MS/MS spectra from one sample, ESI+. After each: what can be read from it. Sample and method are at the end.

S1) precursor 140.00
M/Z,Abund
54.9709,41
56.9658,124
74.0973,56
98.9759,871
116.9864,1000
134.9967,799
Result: Reads as inorganic or metal-containing ion. Estimated probability 0.80. It comes off at 34.5 min.

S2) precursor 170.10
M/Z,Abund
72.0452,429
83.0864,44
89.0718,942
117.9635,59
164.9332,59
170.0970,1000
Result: No confident match or formula. It comes off at 34.4 min.

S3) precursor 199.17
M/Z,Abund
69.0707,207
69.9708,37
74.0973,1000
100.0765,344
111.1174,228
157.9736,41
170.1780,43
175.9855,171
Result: Fragments with one fitting formula: 111.1174 C8H15+, 69.0707 C5H9+. It comes off at 34.4 min.

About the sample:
Organism or sample type: Mycobacterium_sp
Instrument: Q Exactive
Preparation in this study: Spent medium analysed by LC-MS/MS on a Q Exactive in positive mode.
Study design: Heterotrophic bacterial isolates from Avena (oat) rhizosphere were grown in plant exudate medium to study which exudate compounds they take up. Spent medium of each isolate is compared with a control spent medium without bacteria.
Sample metadata: material: spent medium; treatment: bacterial isolate incubation in plant exudates; strain: URHB0044; method: Q Exactive, positive mode, LC-MS/MS
Study: Avena isolates exudates uptake
Repository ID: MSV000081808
